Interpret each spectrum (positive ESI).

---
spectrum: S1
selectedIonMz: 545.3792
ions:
  46.028: 15
  57.069: 53  # C4H9+
  58.065: 22  # C3H8N+
  59.060: 100  # C2H7N2+
  71.085: 34  # C5H11+
  77.038: 28  # C6H5+
  80.947: 14
  81.070: 16  # C6H9+
  83.085: 16  # C6H11+
  85.101: 15  # C6H13+
  89.059: 14
  94.039: 13
  94.065: 27  # C6H8N+
  95.085: 21  # C7H11+
  119.060: 14  # C7H7N2+
  121.050: 27
  133.085: 13
  136.112: 12  # C9H14N+
  148.112: 14  # C10H14N+
  149.023: 18  # C8H5O3+
  167.085: 24  # C13H11+
  178.078: 22  # C14H10+•
  179.085: 27  # C14H11+
  189.138: 13  # C12H17N2+
  195.081: 22  # C14H11O+
  223.075: 22  # C15H11O2+
  371.100: 31
  445.119: 18
Interpretation: Tentative composition C28H53N2O8+. The call may need more than this one scan. Observed at 1096 s.
Possible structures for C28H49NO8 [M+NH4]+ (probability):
CCCCCCCCCc1ccc(OCCOCCOCCOCCOCCOCCOC(N)=O)cc1 (in silico), p=10%
not listed, p=90%

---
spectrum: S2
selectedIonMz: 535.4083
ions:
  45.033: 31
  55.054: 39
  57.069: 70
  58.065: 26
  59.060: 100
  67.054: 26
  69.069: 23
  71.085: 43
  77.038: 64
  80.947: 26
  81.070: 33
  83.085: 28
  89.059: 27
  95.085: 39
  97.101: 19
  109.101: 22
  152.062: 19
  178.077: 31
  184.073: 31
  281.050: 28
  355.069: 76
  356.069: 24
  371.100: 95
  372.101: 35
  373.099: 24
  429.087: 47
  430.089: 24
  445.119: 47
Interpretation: Fragments with one fitting formula: 97.101 C7H13+, 83.085 C6H11+, 81.070 C6H9+, 71.085 C5H11+, 59.060 C2H7N2+, 58.065 C3H8N+. No formula scored well. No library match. Observed at 1099 s.

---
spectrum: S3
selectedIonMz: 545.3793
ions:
  57.069: 48  # C4H9+
  58.065: 18  # C3H8N+
  59.060: 100  # C2H7N2+
  71.085: 32  # C5H11+
  77.038: 32  # C6H5+
  80.947: 13
  81.070: 15  # C6H9+
  83.085: 14  # C6H11+
  85.101: 18  # C6H13+
  89.059: 15
  94.039: 13
  94.065: 25  # C6H8N+
  95.085: 14  # C7H11+
  97.101: 15  # C7H13+
  119.060: 14  # C7H7N2+
  121.050: 26
  133.086: 12
  148.112: 15  # C10H14N+
  149.023: 17  # C8H5O3+
  167.085: 21  # C13H11+
  178.078: 20  # C14H10+•
  179.085: 29  # C14H11+
  189.138: 13  # C12H17N2+
  195.082: 21
  223.075: 21  # C15H11O2+
  256.263: 12  # C16H34NO+
  371.100: 29
  445.119: 15
Interpretation: Tentative composition C28H53N2O8+. The call may need more than this one scan. Observed at 1100 s.
Possible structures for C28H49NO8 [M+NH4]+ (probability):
CCCCCCCCCc1ccc(OCCOCCOCCOCCOCCOCCOC(N)=O)cc1 (in silico), p=10%
not listed, p=90%

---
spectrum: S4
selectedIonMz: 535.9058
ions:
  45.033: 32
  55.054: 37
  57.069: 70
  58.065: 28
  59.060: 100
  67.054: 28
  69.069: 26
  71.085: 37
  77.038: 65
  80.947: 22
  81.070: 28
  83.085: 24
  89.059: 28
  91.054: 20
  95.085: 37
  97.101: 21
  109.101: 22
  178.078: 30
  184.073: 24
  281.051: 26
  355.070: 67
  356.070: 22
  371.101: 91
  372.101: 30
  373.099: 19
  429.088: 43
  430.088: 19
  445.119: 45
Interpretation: Fragments with one fitting formula: 97.101 C7H13+, 91.054 C7H7+, 89.059 C4H9O2+, 83.085 C6H11+, 81.070 C6H9+, 71.085 C5H11+, 59.060 C2H7N2+, 58.065 C3H8N+. Often a marker: 91.054 (benzyl or tropylium), 89.059 (polyethylene glycol unit); isomers are possible. No formula scored well. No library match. Observed at 1101 s.

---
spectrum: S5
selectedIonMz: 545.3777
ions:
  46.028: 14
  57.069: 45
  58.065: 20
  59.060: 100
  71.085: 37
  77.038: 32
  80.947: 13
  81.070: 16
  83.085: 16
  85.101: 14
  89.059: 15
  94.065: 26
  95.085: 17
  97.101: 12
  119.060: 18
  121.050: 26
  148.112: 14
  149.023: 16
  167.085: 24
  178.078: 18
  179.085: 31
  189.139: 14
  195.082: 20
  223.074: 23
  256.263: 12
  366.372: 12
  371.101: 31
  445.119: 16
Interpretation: Fragments with one fitting formula: 148.112 C10H14N+, 97.101 C7H13+, 94.065 C6H8N+, 85.101 C6H13+, 83.085 C6H11+, 81.070 C6H9+, 71.085 C5H11+, 59.060 C2H7N2+, 58.065 C3H8N+. No formula scored well. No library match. Observed at 1101 s.

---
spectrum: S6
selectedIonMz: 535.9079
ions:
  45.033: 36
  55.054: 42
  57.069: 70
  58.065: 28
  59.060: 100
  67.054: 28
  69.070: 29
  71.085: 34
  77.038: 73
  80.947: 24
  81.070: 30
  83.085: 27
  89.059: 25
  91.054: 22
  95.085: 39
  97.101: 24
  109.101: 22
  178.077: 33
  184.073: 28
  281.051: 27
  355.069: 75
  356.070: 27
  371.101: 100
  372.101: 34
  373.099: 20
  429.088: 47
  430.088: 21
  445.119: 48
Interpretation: Fragments with one fitting formula: 97.101 C7H13+, 91.054 C7H7+, 89.059 C4H9O2+, 83.085 C6H11+, 81.070 C6H9+, 77.038 C6H5+, 71.085 C5H11+, 69.070 C5H9+, 59.060 C2H7N2+, 58.065 C3H8N+. Often a marker: 91.054 (benzyl or tropylium), 89.059 (polyethylene glycol unit); isomers are possible. No formula scored well. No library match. Observed at 1102 s.

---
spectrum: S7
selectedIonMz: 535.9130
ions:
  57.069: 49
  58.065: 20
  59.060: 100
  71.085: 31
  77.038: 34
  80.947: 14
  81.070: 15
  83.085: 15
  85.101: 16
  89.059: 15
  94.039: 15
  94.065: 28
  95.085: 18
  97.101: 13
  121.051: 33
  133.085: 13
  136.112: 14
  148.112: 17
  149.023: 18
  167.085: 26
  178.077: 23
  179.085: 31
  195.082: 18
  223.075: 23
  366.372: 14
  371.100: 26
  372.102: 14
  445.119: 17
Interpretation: Fragments with one fitting formula: 148.112 C10H14N+, 97.101 C7H13+, 95.085 C7H11+, 94.065 C6H8N+, 89.059 C4H9O2+, 85.101 C6H13+, 83.085 C6H11+, 81.070 C6H9+, 71.085 C5H11+, 59.060 C2H7N2+, 58.065 C3H8N+. No formula scored well. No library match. Observed at 1103 s.

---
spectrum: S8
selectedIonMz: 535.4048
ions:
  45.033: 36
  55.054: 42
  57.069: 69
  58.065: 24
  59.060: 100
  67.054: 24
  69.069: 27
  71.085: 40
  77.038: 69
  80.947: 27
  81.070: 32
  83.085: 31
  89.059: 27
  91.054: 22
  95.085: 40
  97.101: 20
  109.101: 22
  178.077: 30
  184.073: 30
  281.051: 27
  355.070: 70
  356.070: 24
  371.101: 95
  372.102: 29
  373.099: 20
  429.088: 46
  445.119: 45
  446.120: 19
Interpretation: Fragments with one fitting formula: 97.101 C7H13+, 91.054 C7H7+, 89.059 C4H9O2+, 83.085 C6H11+, 81.070 C6H9+, 71.085 C5H11+, 59.060 C2H7N2+, 58.065 C3H8N+. Often a marker: 91.054 (benzyl or tropylium), 89.059 (polyethylene glycol unit); isomers are possible. No formula scored well. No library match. Observed at 1104 s.

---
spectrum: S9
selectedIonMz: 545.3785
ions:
  57.069: 52  # C4H9+
  58.065: 24  # C3H8N+
  59.060: 100  # C2H7N2+
  71.085: 35  # C5H11+
  77.038: 34  # C6H5+
  80.947: 15
  81.069: 15  # C6H9+
  83.085: 15  # C6H11+
  85.101: 15  # C6H13+
  89.059: 17
  94.065: 32  # C6H8N+
  95.085: 18  # C7H11+
  97.101: 16  # C7H13+
  119.060: 15  # C7H7N2+
  121.050: 33
  136.112: 16  # C9H14N+
  148.112: 18  # C10H14N+
  149.023: 19  # C8H5O3+
  167.085: 26  # C13H11+
  178.077: 22  # C14H10+•
  179.085: 31  # C14H11+
  189.138: 13  # C12H17N2+
  195.083: 18
  223.075: 23  # C15H11O2+
  256.263: 13  # C16H34NO+
  366.372: 13
  371.100: 28
  445.119: 15
Interpretation: Tentative composition C28H53N2O8+. The call may need more than this one scan. Observed at 1104 s.
Possible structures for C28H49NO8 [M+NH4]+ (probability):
CCCCCCCCCc1ccc(OCCOCCOCCOCCOCCOCCOC(N)=O)cc1 (in silico), p=10%
not listed, p=90%

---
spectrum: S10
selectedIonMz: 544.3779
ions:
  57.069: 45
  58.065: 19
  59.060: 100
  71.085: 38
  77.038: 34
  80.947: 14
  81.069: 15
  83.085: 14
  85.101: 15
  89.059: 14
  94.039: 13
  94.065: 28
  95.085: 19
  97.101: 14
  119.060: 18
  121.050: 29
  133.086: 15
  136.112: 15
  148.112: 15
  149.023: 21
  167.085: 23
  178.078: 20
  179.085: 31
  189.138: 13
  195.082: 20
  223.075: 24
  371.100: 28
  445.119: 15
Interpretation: Fragments with one fitting formula: 136.112 C9H14N+, 133.086 C6H13O3+, 95.085 C7H11+, 94.065 C6H8N+, 89.059 C4H9O2+, 85.101 C6H13+, 83.085 C6H11+, 71.085 C5H11+, 59.060 C2H7N2+, 58.065 C3H8N+. Often a marker: 133.086 (polyethylene glycol unit); isomers are possible. No formula scored well. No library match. Observed at 1105 s.

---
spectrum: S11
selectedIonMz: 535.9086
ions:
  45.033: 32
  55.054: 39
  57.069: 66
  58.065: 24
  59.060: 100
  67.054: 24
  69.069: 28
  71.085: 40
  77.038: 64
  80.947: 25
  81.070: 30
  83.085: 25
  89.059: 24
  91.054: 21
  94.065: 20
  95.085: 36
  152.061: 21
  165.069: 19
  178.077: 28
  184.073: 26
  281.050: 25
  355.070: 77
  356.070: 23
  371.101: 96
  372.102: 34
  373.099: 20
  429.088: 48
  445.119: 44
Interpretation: Fragments with one fitting formula: 94.065 C6H8N+, 91.054 C7H7+, 83.085 C6H11+, 81.070 C6H9+, 71.085 C5H11+, 59.060 C2H7N2+, 58.065 C3H8N+. Often a marker: 91.054 (benzyl or tropylium); isomers are possible. No formula scored well. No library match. Observed at 1105 s.

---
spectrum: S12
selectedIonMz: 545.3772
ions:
  46.028: 13  # CH4NO+
  57.069: 55  # C4H9+
  58.065: 21  # C3H8N+
  59.060: 100  # C2H7N2+
  71.085: 36  # C5H11+
  77.038: 33  # C6H5+
  80.947: 14
  81.069: 13  # C6H9+
  83.085: 16  # C6H11+
  85.101: 14  # C6H13+
  89.059: 16
  94.065: 28  # C6H8N+
  95.085: 20  # C7H11+
  97.101: 13  # C7H13+
  119.060: 19  # C7H7N2+
  121.050: 34
  133.086: 13
  148.112: 14  # C10H14N+
  149.023: 17  # C8H5O3+
  167.085: 25  # C13H11+
  178.078: 20  # C14H10+•
  179.085: 30  # C14H11+
  189.138: 15  # C12H17N2+
  195.083: 20
  223.075: 21  # C15H11O2+
  256.263: 12  # C16H34NO+
  371.100: 30
  445.119: 19
Interpretation: Tentative composition C28H53N2O8+. The call may need more than this one scan. Observed at 1106 s.

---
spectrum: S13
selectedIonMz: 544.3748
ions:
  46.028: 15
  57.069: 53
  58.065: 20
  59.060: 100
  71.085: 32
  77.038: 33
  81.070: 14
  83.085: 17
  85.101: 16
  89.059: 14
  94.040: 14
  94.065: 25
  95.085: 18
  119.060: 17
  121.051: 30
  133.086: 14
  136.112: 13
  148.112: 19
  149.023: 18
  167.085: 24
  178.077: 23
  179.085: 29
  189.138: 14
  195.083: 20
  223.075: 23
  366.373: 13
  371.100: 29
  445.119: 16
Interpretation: Fragments with one fitting formula: 148.112 C10H14N+, 136.112 C9H14N+, 133.086 C6H13O3+, 94.065 C6H8N+, 89.059 C4H9O2+, 85.101 C6H13+, 83.085 C6H11+, 81.070 C6H9+, 77.038 C6H5+, 71.085 C5H11+, 59.060 C2H7N2+, 58.065 C3H8N+. No formula scored well. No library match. Observed at 1106 s.

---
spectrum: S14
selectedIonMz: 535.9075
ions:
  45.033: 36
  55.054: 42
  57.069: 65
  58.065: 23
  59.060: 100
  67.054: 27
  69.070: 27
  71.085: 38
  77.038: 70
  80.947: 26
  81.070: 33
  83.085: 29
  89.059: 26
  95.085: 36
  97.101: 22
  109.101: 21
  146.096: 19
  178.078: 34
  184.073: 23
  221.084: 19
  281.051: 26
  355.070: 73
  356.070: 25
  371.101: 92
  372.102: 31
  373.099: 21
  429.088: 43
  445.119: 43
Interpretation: Fragments with one fitting formula: 109.101 C8H13+, 97.101 C7H13+, 83.085 C6H11+, 81.070 C6H9+, 71.085 C5H11+, 69.070 C5H9+, 59.060 C2H7N2+, 58.065 C3H8N+. No formula scored well. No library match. Observed at 1108 s.

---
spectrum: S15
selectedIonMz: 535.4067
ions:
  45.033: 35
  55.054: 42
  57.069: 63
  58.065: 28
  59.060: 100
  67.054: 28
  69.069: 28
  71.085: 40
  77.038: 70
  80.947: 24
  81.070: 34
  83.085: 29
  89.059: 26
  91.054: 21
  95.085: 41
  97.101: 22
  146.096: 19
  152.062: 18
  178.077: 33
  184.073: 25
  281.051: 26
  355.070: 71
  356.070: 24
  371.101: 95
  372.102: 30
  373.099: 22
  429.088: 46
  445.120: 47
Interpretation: Fragments with one fitting formula: 97.101 C7H13+, 95.085 C7H11+, 91.054 C7H7+, 89.059 C4H9O2+, 83.085 C6H11+, 81.070 C6H9+, 77.038 C6H5+, 71.085 C5H11+, 59.060 C2H7N2+, 58.065 C3H8N+. Often a marker: 91.054 (benzyl or tropylium), 89.059 (polyethylene glycol unit); isomers are possible. No formula scored well. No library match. Observed at 1108 s.

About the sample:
Species named by the depositors: Water
Sample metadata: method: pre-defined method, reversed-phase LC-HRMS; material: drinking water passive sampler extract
